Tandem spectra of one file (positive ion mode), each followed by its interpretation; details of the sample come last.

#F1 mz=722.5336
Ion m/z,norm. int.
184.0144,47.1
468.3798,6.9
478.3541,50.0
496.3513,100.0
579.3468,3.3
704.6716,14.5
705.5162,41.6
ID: Ion formula probably C38H77NO9P+. This scan alone may not settle the call. It comes off at 789 s.

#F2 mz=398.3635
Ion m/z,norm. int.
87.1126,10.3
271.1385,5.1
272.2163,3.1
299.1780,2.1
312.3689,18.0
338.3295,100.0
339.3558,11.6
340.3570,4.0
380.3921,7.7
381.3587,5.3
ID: Ion formula probably C24H48NO3+. This scan alone may not settle the call. Some main peaks are unassigned, so the spectrum may be mixed. It comes off at 801 s.

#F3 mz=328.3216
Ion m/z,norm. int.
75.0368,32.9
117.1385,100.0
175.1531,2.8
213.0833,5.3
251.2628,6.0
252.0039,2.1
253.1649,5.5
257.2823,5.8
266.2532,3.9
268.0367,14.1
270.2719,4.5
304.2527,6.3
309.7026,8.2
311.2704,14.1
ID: The ion is C20H42NO2+. Some main peaks are unassigned, so the spectrum may be mixed. It comes off at 768 s.

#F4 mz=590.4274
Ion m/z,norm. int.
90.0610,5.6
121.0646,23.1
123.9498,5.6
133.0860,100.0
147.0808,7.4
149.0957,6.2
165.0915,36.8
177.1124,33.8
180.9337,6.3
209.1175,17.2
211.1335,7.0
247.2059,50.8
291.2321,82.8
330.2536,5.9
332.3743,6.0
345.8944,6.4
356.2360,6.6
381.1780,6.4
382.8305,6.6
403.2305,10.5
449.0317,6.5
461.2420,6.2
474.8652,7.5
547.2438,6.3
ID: Tentatively CCCCCCCCCc1ccc(OCCOCCOCCOCCOCCOCCOCCOCCO)cc1 or a related isomer (C31H56O9, [M+NH4]+). It comes off at 768 s.
Chance of each structure for C31H56O9 [M+NH4]+: CCCCCCCCCc1ccc(OCCOCCOCCOCCOCCOCCOCCOCCO)cc1 (0.33); CCC(C)CCC(CC)c1ccc(OCCOCCOCCOCCOCCOCCOCCOCCO)cc1 (0.04); CCCCCCC(C)(C)c1ccc(OCCOCCOCCOCCOCCOCCOCCOCCO)cc1 (0.04); CCCCC(CCCC)c1ccc(OCCOCCOCCOCCOCCOCCOCCOCCO)cc1 (0.03); other (0.56)
Peak assignments: 121.0646 C8H9O+; 147.0808 C10H11O+; 149.0957 C10H13O+; 165.0915 C10H13O2+; 209.1175 C12H17O3+; 211.1335 C12H19O3+; 247.2059 C17H27O+; 291.2321 C19H31O2+

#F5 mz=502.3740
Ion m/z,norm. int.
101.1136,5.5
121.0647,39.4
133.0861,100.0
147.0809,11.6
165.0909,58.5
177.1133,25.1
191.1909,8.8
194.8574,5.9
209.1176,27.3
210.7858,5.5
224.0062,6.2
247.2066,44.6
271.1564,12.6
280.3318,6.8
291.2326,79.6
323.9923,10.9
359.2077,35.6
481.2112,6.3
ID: Tentatively CCCCCCCCCc1ccc(OCCOCCOCCOCCOCCOCCO)cc1 or a related isomer (C27H48O7, [M+NH4]+). Likely class: Benzene and substituted derivatives. It comes off at 771 s.
Chance of each structure for C27H48O7 [M+NH4]+: CCCCCCCCCc1ccc(OCCOCCOCCOCCOCCOCCO)cc1 (0.37); CCCCCCC(C)(C)c1ccc(OCCOCCOCCOCCOCCOCCO)cc1 (0.29); CCC(C)CCC(CC)c1ccc(OCCOCCOCCOCCOCCOCCO)cc1 (0.04); other (0.30)
Peak assignments: 121.0647 C8H9O+; 147.0809 C10H11O+; 165.0909 C10H13O2+; 209.1176 C12H17O3+; 247.2066 C17H27O+; 271.1564 C17H21NO2+•; 359.2077 C18H31O7+ (loss of C9H21N)

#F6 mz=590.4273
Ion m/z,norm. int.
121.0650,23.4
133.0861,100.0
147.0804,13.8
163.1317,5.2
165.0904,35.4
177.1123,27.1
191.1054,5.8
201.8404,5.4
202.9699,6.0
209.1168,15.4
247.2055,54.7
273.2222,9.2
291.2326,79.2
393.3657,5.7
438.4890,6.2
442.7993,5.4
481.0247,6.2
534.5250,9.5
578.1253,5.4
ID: Tentatively CCCCCCCCCc1ccc(OCCOCCOCCOCCOCCOCCOCCOCCO)cc1 or a related isomer (C31H56O9, [M+NH4]+). It comes off at 808 s.
Chance of each structure for C31H56O9 [M+NH4]+: CCCCCCCCCc1ccc(OCCOCCOCCOCCOCCOCCOCCOCCO)cc1 (0.34); CCC(C)CCC(CC)c1ccc(OCCOCCOCCOCCOCCOCCOCCOCCO)cc1 (0.04); CCCCCCC(C)(C)c1ccc(OCCOCCOCCOCCOCCOCCOCCOCCO)cc1 (0.04); CCCCC(CCCC)c1ccc(OCCOCCOCCOCCOCCOCCOCCOCCO)cc1 (0.03); other (0.55)
Peak assignments: 121.0650 C8H9O+; 147.0804 C10H11O+; 165.0904 C10H13O2+; 209.1168 C12H17O3+; 247.2055 C17H27O+; 273.2222 C19H29O+; 291.2326 C19H31O2+

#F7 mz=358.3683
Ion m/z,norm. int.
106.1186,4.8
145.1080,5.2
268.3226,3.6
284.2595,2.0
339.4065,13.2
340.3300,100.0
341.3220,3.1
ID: Ion formula probably C22H48NO2+. Some main peaks are unassigned, so the spectrum may be mixed. It comes off at 802 s.

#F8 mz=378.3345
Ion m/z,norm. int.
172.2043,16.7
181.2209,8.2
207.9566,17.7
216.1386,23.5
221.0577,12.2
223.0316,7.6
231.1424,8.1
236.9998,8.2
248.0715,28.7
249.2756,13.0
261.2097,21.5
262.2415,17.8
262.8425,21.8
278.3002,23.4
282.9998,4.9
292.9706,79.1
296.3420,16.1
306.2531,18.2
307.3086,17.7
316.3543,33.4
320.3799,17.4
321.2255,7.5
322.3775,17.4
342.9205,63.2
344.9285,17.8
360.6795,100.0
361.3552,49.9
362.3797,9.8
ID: The ion is C22H45NNaO2+. This ion alone may not settle the call. Some main peaks are unassigned, so the spectrum may be mixed. It comes off at 770 s.

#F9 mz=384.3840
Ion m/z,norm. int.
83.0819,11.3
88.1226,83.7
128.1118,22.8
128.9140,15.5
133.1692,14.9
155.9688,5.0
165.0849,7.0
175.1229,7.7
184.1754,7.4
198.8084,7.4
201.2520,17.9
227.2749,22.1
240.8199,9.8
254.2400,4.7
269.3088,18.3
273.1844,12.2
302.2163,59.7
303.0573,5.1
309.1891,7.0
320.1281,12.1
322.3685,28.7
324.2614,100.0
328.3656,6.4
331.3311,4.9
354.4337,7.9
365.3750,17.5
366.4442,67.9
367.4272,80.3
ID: Ion formula probably C24H50NO2+. Some main peaks are unassigned, so the spectrum may be mixed. It comes off at 773 s.

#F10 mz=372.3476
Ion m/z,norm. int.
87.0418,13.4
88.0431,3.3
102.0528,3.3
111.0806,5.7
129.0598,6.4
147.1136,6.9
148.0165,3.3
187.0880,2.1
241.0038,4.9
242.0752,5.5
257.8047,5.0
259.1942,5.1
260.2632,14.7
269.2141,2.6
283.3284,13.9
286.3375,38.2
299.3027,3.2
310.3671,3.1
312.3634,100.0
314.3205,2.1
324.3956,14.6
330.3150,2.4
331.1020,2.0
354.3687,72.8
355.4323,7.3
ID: Ion formula probably C22H46NO3+. Some main peaks are unassigned, so the spectrum may be mixed. It comes off at 758 s.

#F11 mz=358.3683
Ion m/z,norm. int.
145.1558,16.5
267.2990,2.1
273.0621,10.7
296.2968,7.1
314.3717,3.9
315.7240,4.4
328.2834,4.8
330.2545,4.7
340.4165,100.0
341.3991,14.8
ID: The ion is C22H48NO2+. Some main peaks are unassigned, so the spectrum may be mixed. It comes off at 772 s.

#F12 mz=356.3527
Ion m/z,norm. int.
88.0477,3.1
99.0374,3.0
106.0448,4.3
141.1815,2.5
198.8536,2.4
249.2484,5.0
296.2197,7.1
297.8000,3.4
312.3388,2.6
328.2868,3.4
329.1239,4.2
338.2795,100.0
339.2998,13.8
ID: The ion is C22H46NO2+. Some main peaks are unassigned, so the spectrum may be mixed. It comes off at 764 s.

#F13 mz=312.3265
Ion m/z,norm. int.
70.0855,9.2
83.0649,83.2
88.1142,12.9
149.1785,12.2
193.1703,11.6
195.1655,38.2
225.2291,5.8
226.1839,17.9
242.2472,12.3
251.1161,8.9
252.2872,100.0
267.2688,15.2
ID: Ion formula probably C20H42NO+. Some main peaks are unassigned, so the spectrum may be mixed. It comes off at 810 s.

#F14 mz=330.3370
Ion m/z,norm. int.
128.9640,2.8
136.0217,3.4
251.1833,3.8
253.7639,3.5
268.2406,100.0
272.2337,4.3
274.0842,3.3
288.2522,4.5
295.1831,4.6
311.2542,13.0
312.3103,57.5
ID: Ion formula probably C20H44NO2+. Some main peaks are unassigned, so the spectrum may be mixed. It comes off at 775 s.

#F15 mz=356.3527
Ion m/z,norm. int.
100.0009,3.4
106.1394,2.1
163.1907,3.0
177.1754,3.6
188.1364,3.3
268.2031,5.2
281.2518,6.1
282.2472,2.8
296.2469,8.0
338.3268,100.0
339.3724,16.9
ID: The ion is C22H46NO2+. Some main peaks are unassigned, so the spectrum may be mixed. It comes off at 804 s.

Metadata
Source: Homo sapiens
Mass spectrometer: LTQ Orbitrap Velos
Strain: HEK293T
Material: cells
Time: 48 h
Treatment: viral protein NSP2 plasmid
Title: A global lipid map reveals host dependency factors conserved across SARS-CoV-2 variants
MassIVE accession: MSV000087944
